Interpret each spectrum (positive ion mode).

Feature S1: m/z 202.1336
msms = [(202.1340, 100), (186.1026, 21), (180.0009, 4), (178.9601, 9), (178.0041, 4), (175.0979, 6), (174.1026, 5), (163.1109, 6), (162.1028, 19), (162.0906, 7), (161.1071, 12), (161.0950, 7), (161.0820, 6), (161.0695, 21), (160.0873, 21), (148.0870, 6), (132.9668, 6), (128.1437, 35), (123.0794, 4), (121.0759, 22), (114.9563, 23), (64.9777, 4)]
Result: Best ion formula, uncertain: C12H16N3+. RT 454 s.

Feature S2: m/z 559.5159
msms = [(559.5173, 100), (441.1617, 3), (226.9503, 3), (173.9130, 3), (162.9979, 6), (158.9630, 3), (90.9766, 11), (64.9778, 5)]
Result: Reads as inorganic or metal-containing ion. RT 458 s.

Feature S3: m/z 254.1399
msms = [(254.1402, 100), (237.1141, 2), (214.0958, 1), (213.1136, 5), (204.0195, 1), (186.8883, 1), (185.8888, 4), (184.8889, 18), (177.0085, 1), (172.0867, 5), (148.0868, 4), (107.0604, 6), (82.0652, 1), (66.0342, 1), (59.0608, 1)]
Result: Best ion formula, uncertain: C14H16N5+. RT 462 s.
Peak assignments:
  59.0608 = C2H7N2+
  66.0342 = C4H4N+
  82.0652 = C5H8N+
  107.0604 = C6H7N2+
  148.0868 = C8H10N3+
  172.0867 = C10H10N3+
  213.1136 = C12H13N4+
  237.1141 = C14H13N4+
  254.1402 = C14H16N5+ (precursor)
Chance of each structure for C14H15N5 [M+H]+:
  Cc1ccc2nc(Nc3nc(C)cc(C)n3)[nH]c2c1 27%
  Cc1cc(C)nc(Nc2nc(C)cc(C)c2C#N)n1 (in silico) 5%
  none of these 68%

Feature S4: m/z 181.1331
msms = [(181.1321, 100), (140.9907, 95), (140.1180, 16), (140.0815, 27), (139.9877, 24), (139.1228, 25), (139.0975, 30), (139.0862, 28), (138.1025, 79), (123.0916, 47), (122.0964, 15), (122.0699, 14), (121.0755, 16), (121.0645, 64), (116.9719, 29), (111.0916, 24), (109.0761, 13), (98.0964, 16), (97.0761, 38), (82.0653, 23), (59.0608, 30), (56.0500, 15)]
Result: Neutral losses: C2H2O to 139.1228, C3H6 to 139.0862. By mass alone: 139.1228 C8H15N2+, 139.0975 C6H11N4+, 123.0916 C7H11N2+, 122.0964 C8H12N+, 121.0755 C7H9N2+, 111.0916 C6H11N2+, 109.0761 C6H9N2+, 98.0964 C6H12N+, 97.0761 C5H9N2+, 82.0653 C5H8N+, 59.0608 C2H7N2+, 56.0500 C3H6N+. RT 461 s.

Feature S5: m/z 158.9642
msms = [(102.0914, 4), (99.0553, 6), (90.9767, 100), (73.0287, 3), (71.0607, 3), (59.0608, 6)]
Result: Reads as inorganic or metal-containing ion. RT 459 s.

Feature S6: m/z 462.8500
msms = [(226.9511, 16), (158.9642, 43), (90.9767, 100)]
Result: Likely salt cluster ion: C4H8O10Cl2Na6K+. RT 454 s.

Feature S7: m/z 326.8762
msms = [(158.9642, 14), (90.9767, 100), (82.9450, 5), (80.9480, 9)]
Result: Reads as inorganic or metal-containing ion. RT 460 s.

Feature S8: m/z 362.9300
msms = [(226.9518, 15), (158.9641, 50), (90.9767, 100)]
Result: Likely salt cluster ion: C2H9O10SNa6+. RT 456 s.

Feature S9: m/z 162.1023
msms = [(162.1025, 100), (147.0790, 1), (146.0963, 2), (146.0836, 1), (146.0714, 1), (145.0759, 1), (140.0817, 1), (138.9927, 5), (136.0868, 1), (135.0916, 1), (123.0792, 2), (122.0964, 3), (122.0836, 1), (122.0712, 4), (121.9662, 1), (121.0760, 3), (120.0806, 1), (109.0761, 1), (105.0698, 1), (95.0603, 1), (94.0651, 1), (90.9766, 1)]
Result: Ion formula C9H12N3+; adduct and structure open. RT 461 s.
Peak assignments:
  94.0651 = C6H8N+
  95.0603 = C5H7N2+
  105.0698 = C8H9+
  109.0761 = C6H9N2+
  120.0806 = C8H10N+
  121.0760 = C7H9N2+
  122.0712 = C6H8N3+
  122.0836 = C7H10N2+•
  122.0964 = C8H12N+
  123.0792 = C6H9N3+•
  135.0916 = C8H11N2+
  136.0868 = C7H10N3+
  145.0759 = C9H9N2+
  146.0714 = C8H8N3+
  146.0836 = C9H10N2+•
  147.0790 = C8H9N3+•
  162.1025 = C9H12N3+ (precursor)

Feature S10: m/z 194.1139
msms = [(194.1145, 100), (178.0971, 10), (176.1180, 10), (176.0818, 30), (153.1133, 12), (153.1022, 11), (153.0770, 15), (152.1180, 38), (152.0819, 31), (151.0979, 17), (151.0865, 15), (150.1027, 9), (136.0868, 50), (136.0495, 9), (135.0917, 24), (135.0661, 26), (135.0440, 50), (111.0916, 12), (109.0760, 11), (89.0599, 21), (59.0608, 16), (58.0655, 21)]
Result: By mass alone: 89.0599 C4H9O2+, 59.0608 C2H7N2+, 58.0655 C3H8N+. Often a marker: 89.0599 (polyethylene glycol unit); isomers are possible. RT 455 s.

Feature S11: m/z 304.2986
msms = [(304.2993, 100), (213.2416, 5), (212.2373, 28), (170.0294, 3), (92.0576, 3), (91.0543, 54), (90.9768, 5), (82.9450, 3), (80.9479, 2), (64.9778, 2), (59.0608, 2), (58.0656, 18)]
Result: Likely Benzododecinium, CCCCCCCCCCCC[N+](C)(C)Cc1ccccc1 or a close isomer (C21H38N, [M]+). Likely class: Benzene and substituted derivatives. This scan alone may not settle the call. RT 461 s.
Peak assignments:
  58.0656 = C3H8N+
  91.0543 = C7H7+
  212.2373 = C14H30N+
  304.2993 = C21H38N+ (precursor)
Chance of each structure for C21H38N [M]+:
  Benzododecinium, CCCCCCCCCCCC[N+](C)(C)Cc1ccccc1 80%
  none of these 20%

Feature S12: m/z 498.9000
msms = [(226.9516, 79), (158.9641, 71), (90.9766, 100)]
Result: Likely salt cluster ion: C7H3O10F6Na6+. RT 461 s.

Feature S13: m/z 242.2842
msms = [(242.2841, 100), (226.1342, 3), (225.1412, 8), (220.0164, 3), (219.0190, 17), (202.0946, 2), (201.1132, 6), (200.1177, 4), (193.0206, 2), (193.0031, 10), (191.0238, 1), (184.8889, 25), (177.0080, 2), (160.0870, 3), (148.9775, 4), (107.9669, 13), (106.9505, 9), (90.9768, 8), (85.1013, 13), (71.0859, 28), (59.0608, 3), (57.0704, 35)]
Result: Ion formula C16H36N+; adduct and structure open. RT 460 s.

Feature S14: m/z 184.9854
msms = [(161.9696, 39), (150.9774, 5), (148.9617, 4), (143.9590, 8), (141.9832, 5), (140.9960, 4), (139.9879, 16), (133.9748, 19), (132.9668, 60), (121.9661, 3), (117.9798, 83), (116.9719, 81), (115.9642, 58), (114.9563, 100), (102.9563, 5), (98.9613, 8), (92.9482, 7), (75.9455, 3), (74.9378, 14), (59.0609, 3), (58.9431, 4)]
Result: Reads as inorganic or metal-containing ion. RT 455 s.

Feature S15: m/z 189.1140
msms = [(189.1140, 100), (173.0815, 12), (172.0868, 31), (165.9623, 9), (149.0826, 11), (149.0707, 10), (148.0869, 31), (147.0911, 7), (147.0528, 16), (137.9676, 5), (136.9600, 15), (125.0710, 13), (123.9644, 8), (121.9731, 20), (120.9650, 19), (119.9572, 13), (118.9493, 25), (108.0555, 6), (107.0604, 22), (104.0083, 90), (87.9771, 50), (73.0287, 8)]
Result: Best ion formula, uncertain: C10H13N4+. RT 459 s.

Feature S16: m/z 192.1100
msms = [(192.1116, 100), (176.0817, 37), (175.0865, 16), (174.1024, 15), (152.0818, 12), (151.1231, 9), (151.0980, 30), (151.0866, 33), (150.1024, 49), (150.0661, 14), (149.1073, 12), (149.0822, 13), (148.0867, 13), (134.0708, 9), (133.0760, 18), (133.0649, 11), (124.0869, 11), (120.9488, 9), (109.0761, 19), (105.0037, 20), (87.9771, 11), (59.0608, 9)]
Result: By mass alone: 134.0708 C7H8N3+, 109.0761 C6H9N2+, 59.0608 C2H7N2+. RT 459 s.

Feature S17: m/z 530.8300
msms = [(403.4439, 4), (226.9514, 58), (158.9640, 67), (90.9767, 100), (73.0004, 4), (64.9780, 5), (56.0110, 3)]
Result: Reads as inorganic or metal-containing ion. RT 456 s.

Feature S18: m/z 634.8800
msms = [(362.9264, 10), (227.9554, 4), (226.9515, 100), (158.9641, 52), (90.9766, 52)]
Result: Reads as inorganic or metal-containing ion. RT 462 s.

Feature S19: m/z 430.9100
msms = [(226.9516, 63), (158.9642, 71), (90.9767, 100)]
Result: Reads as inorganic or metal-containing ion. RT 456 s.

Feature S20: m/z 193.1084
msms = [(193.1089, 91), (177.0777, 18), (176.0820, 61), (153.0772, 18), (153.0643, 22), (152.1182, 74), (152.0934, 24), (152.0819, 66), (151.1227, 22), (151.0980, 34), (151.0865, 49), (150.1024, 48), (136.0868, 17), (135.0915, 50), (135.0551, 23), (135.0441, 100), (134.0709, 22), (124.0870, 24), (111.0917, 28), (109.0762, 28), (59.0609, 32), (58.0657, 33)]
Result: Best ion formula, uncertain: C9H13N4O+. This ion alone may not settle the call. RT 458 s.
Peak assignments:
  58.0657 = C3H8N+
  59.0609 = C2H7N2+
  109.0762 = C6H9N2+
  111.0917 = C6H11N2+
  124.0870 = C6H10N3+
  134.0709 = C7H8N3+
  135.0551 = C7H7N2O+
  135.0915 = C8H11N2+
  136.0868 = C7H10N3+
  150.1024 = C8H12N3+
  151.0865 = C8H11N2O+
  151.0980 = C7H11N4+
  152.0819 = C7H10N3O+
  152.0934 = C8H12N2O+•
  153.0772 = C6H9N4O+
  176.0820 = C9H10N3O+
  177.0777 = C8H9N4O+
  193.1089 = C9H13N4O+ (precursor)

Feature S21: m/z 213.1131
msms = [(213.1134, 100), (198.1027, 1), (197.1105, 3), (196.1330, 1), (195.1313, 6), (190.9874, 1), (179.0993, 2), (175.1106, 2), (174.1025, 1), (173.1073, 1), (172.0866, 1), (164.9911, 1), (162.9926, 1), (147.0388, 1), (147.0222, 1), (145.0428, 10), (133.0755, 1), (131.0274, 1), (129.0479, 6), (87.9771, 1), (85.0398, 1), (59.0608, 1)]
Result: Ion formula C12H13N4+; adduct and structure open. This ion alone may not settle the call. RT 460 s.

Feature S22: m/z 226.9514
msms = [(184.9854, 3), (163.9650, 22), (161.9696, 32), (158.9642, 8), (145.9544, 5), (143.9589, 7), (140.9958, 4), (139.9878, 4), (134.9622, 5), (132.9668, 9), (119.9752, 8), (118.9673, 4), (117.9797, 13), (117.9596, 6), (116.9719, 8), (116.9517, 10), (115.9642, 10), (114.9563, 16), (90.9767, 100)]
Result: Reads as inorganic or metal-containing ion. RT 454 s.

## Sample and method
Sample origin: Mus musculus
Mass spectrometer: Q Exactive
Preparation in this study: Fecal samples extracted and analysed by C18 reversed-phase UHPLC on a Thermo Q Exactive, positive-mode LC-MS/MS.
Sample: medium: high-fat diet; method: C18 RP UHPLC, Q Exactive, positive mode; latitude and longitude as deposited: 42.06 N, 87.67 W; strain: C57BL/6N; treatment: sleep disruption; time: day 4 of sleep disruption; material: feces
Data set: ONR MouseStudy
